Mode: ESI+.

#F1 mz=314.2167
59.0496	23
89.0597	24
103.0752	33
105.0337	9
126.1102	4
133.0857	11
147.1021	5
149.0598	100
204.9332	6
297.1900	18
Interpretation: Likely hexaethylene glycol monomethyl ether, COCCOCCOCCOCCOCCOCCO (C13H28O7, [M+NH4]+). Likely class: Organooxygen compounds. Estimated probability 0.73. Retention time: 150 s.
Candidates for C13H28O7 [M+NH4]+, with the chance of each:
- hexaethylene glycol monomethyl ether, COCCOCCOCCOCCOCCOCCO (0.73)
- other (0.27)
Annotated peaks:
- 59.0496 C3H7O+
- 89.0597 C4H9O2+
- 103.0752 C5H11O2+ (*CCOCCOC)
- 105.0337 C7H5O+
- 133.0857 C6H13O3+
- 147.1021 C7H15O3+ (*CCOCCOCCOC)
- 149.0598 C9H9O2+
- 297.1900 C13H29O7+ (NH3 lost)

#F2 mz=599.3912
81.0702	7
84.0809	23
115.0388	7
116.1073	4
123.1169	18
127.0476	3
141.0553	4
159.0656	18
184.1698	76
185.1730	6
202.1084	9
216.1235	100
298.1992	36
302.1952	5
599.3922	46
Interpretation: Ion formula probably C31H55N2O9+. Estimated probability 0.67. Retention time: 153 s.
Annotated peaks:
- 81.0702 C6H9+
- 84.0809 C5H10N+
- 115.0388 C5H7O3+
- 116.1073 C6H14NO+
- 123.1169 C9H15+
- 141.0553 C7H9O3+
- 159.0656 C7H11O4+
- 184.1698 C11H22NO+
- 216.1235 C10H18NO4+
- 302.1952 C15H28NO5+
- 599.3922 C31H55N2O9+ precursor

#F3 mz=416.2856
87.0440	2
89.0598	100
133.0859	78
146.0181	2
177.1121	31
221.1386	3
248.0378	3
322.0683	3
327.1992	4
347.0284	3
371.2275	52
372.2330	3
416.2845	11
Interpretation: C18H42NO9+; most likely C18H38O9 as [M+NH4]+. No structure assigned. Likely class: Organooxygen compounds. Estimated probability 0.84. Retention time: 149 s.
Candidates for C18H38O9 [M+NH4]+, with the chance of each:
- 3,6,9,12,15,18,21,24-octaoxahexacosan-1-ol, CCOCCOCCOCCOCCOCCOCCOCCOCCO (0.41)
- other (0.59)
Annotated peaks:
- 89.0598 C4H9O2+
- 133.0859 C6H13O3+
- 177.1121 C8H17O4+
- 371.2275 C16H35O9+ (C2H7N lost)
- 416.2845 C18H42NO9+ precursor

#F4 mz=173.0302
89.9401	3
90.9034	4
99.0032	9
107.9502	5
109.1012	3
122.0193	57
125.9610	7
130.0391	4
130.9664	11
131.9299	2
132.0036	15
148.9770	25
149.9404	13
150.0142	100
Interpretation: Reads as inorganic or metal-containing ion. A better scan would help confirm this. Estimated probability 0.78. Retention time: 152 s.

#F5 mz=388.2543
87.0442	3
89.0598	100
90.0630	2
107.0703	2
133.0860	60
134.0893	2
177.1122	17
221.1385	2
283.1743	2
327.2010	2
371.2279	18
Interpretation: Likely Octaethylene glycol, OCCOCCOCCOCCOCCOCCOCCOCCO (C16H34O9, [M+NH4]+). Likely class: Organooxygen compounds. Estimated probability 0.73. Retention time: 149 s.
Candidates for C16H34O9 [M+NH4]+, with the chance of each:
- Octaethylene glycol, OCCOCCOCCOCCOCCOCCOCCOCCO (0.73)
- other (0.27)
Annotated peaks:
- 89.0598 C4H9O2+ (*CCOCCO)
- 133.0860 C6H13O3+ (*CCOCCOCCO)
- 177.1122 C8H17O4+ (*CCOCCOCCOCCO)
- 371.2279 C16H35O9+ (NH3 lost)

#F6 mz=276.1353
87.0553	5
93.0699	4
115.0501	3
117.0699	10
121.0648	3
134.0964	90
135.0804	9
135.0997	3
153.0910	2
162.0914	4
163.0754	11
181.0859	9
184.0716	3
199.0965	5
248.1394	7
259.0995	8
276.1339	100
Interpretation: Ion formula probably C14H18N3O3+. Estimated probability 0.59. Retention time: 151 s.
Annotated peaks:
- 87.0553 C3H7N2O+
- 93.0699 C7H9+
- 117.0699 C9H9+
- 134.0964 C9H12N+
- 135.0804 C9H11O+
- 162.0914 C10H12NO+
- 163.0754 C10H11O2+
- 181.0859 C10H13O3+ (C4H5N3 lost)
- 248.1394 C13H18N3O2+ (CO lost)
- 276.1339 C14H18N3O3+ precursor

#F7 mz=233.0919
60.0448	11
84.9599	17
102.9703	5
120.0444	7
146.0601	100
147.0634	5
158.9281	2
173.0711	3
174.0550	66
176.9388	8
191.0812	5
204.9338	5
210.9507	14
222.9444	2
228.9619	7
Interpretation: C12H13N2O3+; most likely C12H12N2O3 as [M+H]+. No structure assigned. Estimated probability 0.82. Retention time: 150 s.
Candidates, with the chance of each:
- CC(=O)NC1CC(=O)c2ccccc2NC1=O as [M+H]+ (in silico) (0.16)
- CC(=O)NC(=O)Cc1c[nH]c2ccc(O)cc12 as [M+H]+ (in silico) (0.05)
- 2-acetamido-4-(2-aminophenyl)-4-oxobutanoic acid, CC(=O)NC(CC(=O)c1ccccc1N)C(=O)O as [M+H-H2O]+ (0.04)
- other (0.75)
Annotated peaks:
- 60.0448 C2H6NO+
- 120.0444 C7H6NO+
- 146.0601 C9H8NO+ (C3H5NO2 lost)
- 174.0550 C10H8NO2+ (C2H5NO lost)
- 191.0812 C10H11N2O2+ (C2H2O lost)

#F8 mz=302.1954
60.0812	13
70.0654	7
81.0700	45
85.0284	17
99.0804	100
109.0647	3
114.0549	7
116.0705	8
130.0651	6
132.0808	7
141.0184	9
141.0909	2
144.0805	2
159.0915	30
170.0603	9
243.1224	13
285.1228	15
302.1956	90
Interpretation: C15H28NO5+; most likely C15H27NO5 as [M+H]+. No structure assigned. Estimated probability 0.90. Retention time: 151 s.
Candidates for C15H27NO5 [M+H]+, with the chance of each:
- CC1CCCC(CC(=O)OC(CC(=O)[O-])C[N+](C)(C)C)O1 (in silico) (0.12)
- CCC1CCC(CC(=O)OC(CC(=O)[O-])C[N+](C)(C)C)O1 (in silico) (0.03)
- other (0.85)
Annotated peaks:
- 60.0812 C3H10N+
- 70.0654 C4H8N+
- 81.0700 C6H9+
- 85.0284 C4H5O2+
- 99.0804 C6H11O+
- 114.0549 C5H8NO2+
- 116.0705 C5H10NO2+
- 130.0651 C9H8N+
- 132.0808 C9H10N+
- 141.0184 C6H5O4+
- 243.1224 C12H19O5+ (C3H9N lost)
- 302.1956 C15H28NO5+ precursor
